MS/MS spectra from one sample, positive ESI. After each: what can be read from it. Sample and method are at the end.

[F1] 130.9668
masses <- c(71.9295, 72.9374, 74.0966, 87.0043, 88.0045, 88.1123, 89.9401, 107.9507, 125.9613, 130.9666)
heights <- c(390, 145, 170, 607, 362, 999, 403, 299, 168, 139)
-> Probably not a sample metabolite as such: iron adduct ion, FeC2H5NO2+. This scan alone may not settle the call. Eluted at 3.0 min.

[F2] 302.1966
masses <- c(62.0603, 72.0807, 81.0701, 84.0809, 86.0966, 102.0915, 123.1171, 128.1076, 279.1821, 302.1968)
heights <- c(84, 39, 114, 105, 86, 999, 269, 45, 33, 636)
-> [M+H]+ of C15H27NO5; best candidate, uncertain: CC1(C)CC(OC(=O)CCC(=O)O)CC(C)(C)N1CCO. Eluted at 3.1 min.
Assigned peaks: m/z 62.0603 C2H8NO+ | m/z 81.0701 C6H9+ | m/z 84.0809 C5H10N+ | m/z 86.0966 C5H12N+ | m/z 102.0915 C5H12NO+ | m/z 123.1171 C9H15+ | m/z 128.1076 C7H14NO+ | m/z 302.1968 C15H28NO5+ precursor
Possible structures for C15H27NO5 [M+H]+ (probability): CC1(C)CC(OC(=O)CCC(=O)O)CC(C)(C)N1CCO (63%) | CC1(C)CC(O)CC(C)(C)N1CCOC(=O)CCC(=O)O (5%) | CCON1C(C)(C)CC(OC(=O)CCC(=O)O)CC1(C)C (4%) | CC(O)N1C(C)(C)CC(OC(=O)CCC(=O)O)CC1(C)C (3%) | not listed (25%)

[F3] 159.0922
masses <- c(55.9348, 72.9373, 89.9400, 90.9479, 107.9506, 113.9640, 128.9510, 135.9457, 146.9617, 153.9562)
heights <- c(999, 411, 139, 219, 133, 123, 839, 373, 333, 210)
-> Reads as inorganic or metal-containing ion. Eluted at 3.1 min.

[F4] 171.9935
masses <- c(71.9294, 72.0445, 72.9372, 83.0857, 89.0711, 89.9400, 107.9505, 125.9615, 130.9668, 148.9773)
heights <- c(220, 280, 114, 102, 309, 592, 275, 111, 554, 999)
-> Reads as inorganic or metal-containing ion. Eluted at 3.1 min.

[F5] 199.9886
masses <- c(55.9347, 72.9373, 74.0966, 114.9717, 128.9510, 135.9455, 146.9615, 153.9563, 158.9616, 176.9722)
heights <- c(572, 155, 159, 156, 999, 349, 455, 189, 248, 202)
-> Reads as inorganic or metal-containing ion. Eluted at 3.1 min.

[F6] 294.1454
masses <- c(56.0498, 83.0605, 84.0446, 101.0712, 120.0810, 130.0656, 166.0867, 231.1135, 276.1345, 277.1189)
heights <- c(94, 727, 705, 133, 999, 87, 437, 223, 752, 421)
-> [M+H]+ of C14H19N3O4; a weak lead is Gln-Phe, NC(=O)CCC(N)C(=O)NC(Cc1ccccc1)C(=O)O or something close to it. Eluted at 3.1 min.
Assigned peaks: m/z 56.0498 C3H6N+ | m/z 83.0605 C4H7N2+ | m/z 84.0446 C4H6NO+ | m/z 101.0712 C4H9N2O+ | m/z 120.0810 C8H10N+ | m/z 130.0656 C9H8N+ | m/z 166.0867 C9H12NO2+ | m/z 231.1135 C13H15N2O2+ (loss of CH5NO2) | m/z 276.1345 C14H18N3O3+ (loss of H2O) | m/z 277.1189 C14H17N2O4+ (loss of NH3)
Possible structures for C14H19N3O4 [M+H]+ (probability): Gln-Phe, NC(=O)CCC(N)C(=O)NC(Cc1ccccc1)C(=O)O (70%) | not listed (30%)

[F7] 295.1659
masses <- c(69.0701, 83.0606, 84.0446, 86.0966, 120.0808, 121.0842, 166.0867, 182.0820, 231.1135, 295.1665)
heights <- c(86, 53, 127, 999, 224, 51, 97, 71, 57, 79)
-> [M+H]+ of C15H22N2O4; a weak lead is H-Leu-Tyr-OH, CC(C)CC(N)C(=O)NC(Cc1ccc(O)cc1)C(=O)O or something close to it. Eluted at 3.2 min.
Assigned peaks: m/z 69.0701 C5H9+ | m/z 83.0606 C4H7N2+ | m/z 84.0446 C4H6NO+ | m/z 86.0966 C5H12N+ | m/z 120.0808 C8H10N+ | m/z 166.0867 C9H12NO2+ | m/z 182.0820 C9H12NO3+ | m/z 231.1135 C13H15N2O2+ (loss of C2H8O2) | m/z 295.1665 C15H23N2O4+ precursor
Possible structures for C15H22N2O4 [M+H]+ (probability): H-Leu-Tyr-OH, CC(C)CC(N)C(=O)NC(Cc1ccc(O)cc1)C(=O)O (54%) | Ile-Tyr, CCC(C)C(N)C(=O)NC(Cc1ccc(O)cc1)C(=O)O (11%) | not listed (35%)

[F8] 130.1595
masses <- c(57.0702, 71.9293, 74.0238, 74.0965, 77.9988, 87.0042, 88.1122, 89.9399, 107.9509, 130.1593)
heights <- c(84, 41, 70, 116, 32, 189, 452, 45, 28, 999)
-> The ion is C8H20N+. This scan alone may not settle the call. Eluted at 3.2 min.
Assigned peaks: m/z 57.0702 C4H9+ (loss of C4H11N) | m/z 74.0965 C4H12N+ (loss of C4H8) | m/z 88.1122 C5H14N+ (loss of C3H6) | m/z 130.1593 C8H20N+ precursor

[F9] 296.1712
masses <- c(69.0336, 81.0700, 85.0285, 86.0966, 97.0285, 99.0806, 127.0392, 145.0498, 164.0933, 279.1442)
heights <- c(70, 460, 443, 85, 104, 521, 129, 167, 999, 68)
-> C12H26NO7+; most likely C12H22O7 as [M+NH4]+. No structure assigned. Eluted at 3.2 min.
Assigned peaks: m/z 69.0336 C4H5O+ | m/z 81.0700 C6H9+ | m/z 85.0285 C4H5O2+ | m/z 97.0285 C5H5O2+ | m/z 99.0806 C6H11O+ | m/z 127.0392 C6H7O3+ | m/z 145.0498 C6H9O4+ | m/z 279.1442 C12H23O7+ (loss of NH3)
Possible structures for C12H22O7 [M+NH4]+ (probability): OCC1OC(OC2CCCCC2O)C(O)C(O)C1O (in silico) (14%) | OCC1OC(OC2CCC(O)CC2)C(O)C(O)C1O (10%) | not listed (76%)

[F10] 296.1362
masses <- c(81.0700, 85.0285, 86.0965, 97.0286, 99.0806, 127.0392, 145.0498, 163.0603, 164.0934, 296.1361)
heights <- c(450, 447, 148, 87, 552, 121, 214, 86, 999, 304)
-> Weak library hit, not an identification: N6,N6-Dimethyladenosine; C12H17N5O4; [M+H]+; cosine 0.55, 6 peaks. Formula: undetermined. Precursor loses C5H8O4 to 164.0934. Small ions: 86.0965 C5H12N+, 85.0285 C4H5O2+, 81.0700 C6H9+. Eluted at 3.2 min.

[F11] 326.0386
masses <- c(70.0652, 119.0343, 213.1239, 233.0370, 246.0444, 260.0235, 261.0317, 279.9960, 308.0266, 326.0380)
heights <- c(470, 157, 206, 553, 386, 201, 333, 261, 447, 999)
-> [M+H]+ of C11H11N5O3S2; best candidate, uncertain: Urothion, CSc1c(C(O)CO)sc2nc3nc(N)[nH]c(=O)c3nc12. Eluted at 3.2 min.
Assigned peaks: m/z 70.0652 C4H8N+ | m/z 119.0343 C5H3N4+ | m/z 246.0444 C10H8N5OS+ (loss of CH4O2S) | m/z 260.0235 C10H6N5O2S+ (loss of CH6OS) | m/z 279.9960 C9H6N5O2S2+ (loss of C2H6O) | m/z 308.0266 C11H10N5O2S2+ (loss of H2O) | m/z 326.0380 C11H12N5O3S2+ precursor
Possible structures for C11H11N5O3S2 [M+H]+ (probability): Urothion, CSc1c(C(O)CO)sc2nc3nc(N)[nH]c(=O)c3nc12 (68%) | not listed (32%)

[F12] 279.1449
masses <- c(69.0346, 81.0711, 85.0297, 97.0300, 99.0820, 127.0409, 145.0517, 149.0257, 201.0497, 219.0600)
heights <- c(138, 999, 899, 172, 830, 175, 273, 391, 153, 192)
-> Ion formula probably C12H23O7+. Another ion of the same compound would help confirm this. Eluted at 3.3 min.

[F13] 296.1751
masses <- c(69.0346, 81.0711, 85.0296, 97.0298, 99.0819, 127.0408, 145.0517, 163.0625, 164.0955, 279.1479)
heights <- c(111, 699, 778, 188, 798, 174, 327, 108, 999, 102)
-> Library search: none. Formula: undetermined. Precursor loses NH3 to 279.1479. Small ions: 85.0296 C4H5O2+, 81.0711 C6H9+, 69.0346 C4H5O+. Eluted at 3.3 min.

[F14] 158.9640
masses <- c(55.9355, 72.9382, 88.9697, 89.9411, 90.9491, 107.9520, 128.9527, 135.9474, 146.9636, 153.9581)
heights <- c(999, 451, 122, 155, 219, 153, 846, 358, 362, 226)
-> Reads as inorganic or metal-containing ion. Eluted at 3.3 min.

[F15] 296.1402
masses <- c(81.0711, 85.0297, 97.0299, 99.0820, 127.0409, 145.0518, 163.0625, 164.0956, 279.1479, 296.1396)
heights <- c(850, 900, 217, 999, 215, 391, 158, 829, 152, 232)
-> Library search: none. Formula: undetermined. Small ions: 85.0297 C4H5O2+, 81.0711 C6H9+. Eluted at 3.3 min.

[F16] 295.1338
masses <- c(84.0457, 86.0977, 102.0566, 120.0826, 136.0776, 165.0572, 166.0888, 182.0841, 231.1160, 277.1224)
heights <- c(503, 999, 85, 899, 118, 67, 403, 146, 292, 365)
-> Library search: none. Formula: undetermined. Precursor loses H2O to 277.1224, CH2O2 + H2O to 231.1160. Small ions: 86.0977 C5H12N+, 84.0457 C4H6NO+. Often a marker: 86.0977 (leucine or isoleucine immonium), 84.0457 (glutamate or glutamine fragment); isomers are possible. Eluted at 3.3 min.

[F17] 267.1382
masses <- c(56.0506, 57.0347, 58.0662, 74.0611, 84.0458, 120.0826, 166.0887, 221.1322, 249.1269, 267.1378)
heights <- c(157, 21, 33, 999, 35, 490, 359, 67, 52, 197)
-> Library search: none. Formula: undetermined. Small ions: 74.0611 C3H8NO+, 56.0506 C3H6N+. Eluted at 3.3 min.

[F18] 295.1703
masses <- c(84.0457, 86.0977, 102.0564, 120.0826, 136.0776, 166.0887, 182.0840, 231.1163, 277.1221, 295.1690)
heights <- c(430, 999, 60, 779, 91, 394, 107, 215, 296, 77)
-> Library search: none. Formula: undetermined. Small ions: 86.0977 C5H12N+, 84.0457 C4H6NO+. Often a marker: 86.0977 (leucine or isoleucine immonium), 84.0457 (glutamate or glutamine fragment); isomers are possible. Eluted at 3.3 min.

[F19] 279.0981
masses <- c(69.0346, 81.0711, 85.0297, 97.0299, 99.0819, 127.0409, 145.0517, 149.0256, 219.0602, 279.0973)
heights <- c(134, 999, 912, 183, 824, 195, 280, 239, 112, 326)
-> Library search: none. Formula: undetermined. Small ions: 85.0297 C4H5O2+, 81.0711 C6H9+, 69.0346 C4H5O+. Eluted at 3.3 min.

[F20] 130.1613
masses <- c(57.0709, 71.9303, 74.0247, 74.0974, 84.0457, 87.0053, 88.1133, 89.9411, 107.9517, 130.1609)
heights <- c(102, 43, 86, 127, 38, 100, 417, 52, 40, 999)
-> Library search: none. Formula: undetermined. Precursor loses C3H6 to 88.1133, C4H8 to 74.0974. Small ions: 88.1133 C5H14N+, 74.0974 C4H12N+, 57.0709 C4H9+. Eluted at 3.3 min.

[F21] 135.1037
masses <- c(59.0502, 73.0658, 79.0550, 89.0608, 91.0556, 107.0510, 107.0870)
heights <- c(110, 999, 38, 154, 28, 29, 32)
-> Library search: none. Formula: undetermined. Precursor loses C2H6O to 89.0608. Small ions: 89.0608 C4H9O2+, 73.0658 C4H9O+, 59.0502 C3H7O+. Often a marker: 89.0608 (polyethylene glycol unit); isomers are possible. Eluted at 3.3 min.

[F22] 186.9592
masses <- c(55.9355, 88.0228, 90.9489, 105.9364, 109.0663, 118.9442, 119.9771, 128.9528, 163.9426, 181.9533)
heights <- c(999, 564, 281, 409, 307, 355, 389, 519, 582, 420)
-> Reads as inorganic or metal-containing ion. Eluted at 3.3 min.

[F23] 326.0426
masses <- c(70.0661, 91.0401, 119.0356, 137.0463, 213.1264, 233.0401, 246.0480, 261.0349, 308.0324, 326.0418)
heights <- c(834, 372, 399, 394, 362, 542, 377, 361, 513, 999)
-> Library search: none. Formula: undetermined. Precursor loses H2O to 308.0324. Small ions: 70.0661 C4H8N+. Often a marker: 70.0661 (proline immonium); isomers are possible. Eluted at 3.3 min.

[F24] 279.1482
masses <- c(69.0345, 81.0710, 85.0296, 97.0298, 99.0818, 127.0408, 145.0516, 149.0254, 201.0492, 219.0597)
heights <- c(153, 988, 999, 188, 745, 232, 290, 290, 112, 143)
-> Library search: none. Formula: undetermined. Small ions: 85.0296 C4H5O2+, 81.0710 C6H9+, 69.0345 C4H5O+. Eluted at 3.3 min.

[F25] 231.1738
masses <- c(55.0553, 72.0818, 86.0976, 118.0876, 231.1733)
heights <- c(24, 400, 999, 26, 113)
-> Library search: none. Formula: undetermined. Eluted at 3.3 min.

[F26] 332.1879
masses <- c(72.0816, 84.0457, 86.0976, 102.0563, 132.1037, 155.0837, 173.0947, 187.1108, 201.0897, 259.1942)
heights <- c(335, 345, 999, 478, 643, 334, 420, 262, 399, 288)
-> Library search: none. Formula: undetermined. Small ions: 86.0976 C5H12N+, 84.0457 C4H6NO+, 72.0816 C4H10N+. Often a marker: 86.0976 (leucine or isoleucine immonium), 84.0457 (glutamate or glutamine fragment); isomers are possible. Eluted at 3.3 min.

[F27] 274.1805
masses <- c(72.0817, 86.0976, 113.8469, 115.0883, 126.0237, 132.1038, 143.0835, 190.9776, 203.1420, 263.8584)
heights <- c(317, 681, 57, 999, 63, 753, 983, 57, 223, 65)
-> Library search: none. Formula: undetermined. Small ions: 86.0976 C5H12N+, 72.0817 C4H10N+. Often a marker: 86.0976 (leucine or isoleucine immonium); isomers are possible. Eluted at 3.4 min.

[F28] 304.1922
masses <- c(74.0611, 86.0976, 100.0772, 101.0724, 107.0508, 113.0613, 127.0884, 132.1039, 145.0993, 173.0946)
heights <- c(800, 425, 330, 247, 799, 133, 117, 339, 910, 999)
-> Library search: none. Formula: undetermined. Small ions: 86.0976 C5H12N+, 74.0611 C3H8NO+. Often a marker: 86.0976 (leucine or isoleucine immonium); isomers are possible. Eluted at 3.4 min.

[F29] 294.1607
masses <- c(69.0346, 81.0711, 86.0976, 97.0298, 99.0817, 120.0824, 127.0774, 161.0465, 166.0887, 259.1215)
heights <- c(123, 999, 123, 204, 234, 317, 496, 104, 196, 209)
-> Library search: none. Formula: undetermined. Small ions: 99.0817 C6H11O+, 86.0976 C5H12N+, 81.0711 C6H9+, 69.0346 C4H5O+. Eluted at 3.4 min.

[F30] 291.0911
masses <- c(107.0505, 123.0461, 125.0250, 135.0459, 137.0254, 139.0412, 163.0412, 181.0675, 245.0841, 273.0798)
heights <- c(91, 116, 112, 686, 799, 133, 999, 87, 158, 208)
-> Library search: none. Tentative formulas, best first: C13H15N4O2S+ (96% of fragment height). The first would be C13H14N4O2S as [M+H]+. Under C13H15N4O2S+: peaks explained: 273.0798 C13H13N4OS+, 245.0841 C12H13N4S+, 181.0675 C10H13OS+. Precursor loses H2O to 273.0798, CH2O2 to 245.0841. Eluted at 3.4 min.

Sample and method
Organism: Mus musculus
Acquired on: Q Exactive
Project: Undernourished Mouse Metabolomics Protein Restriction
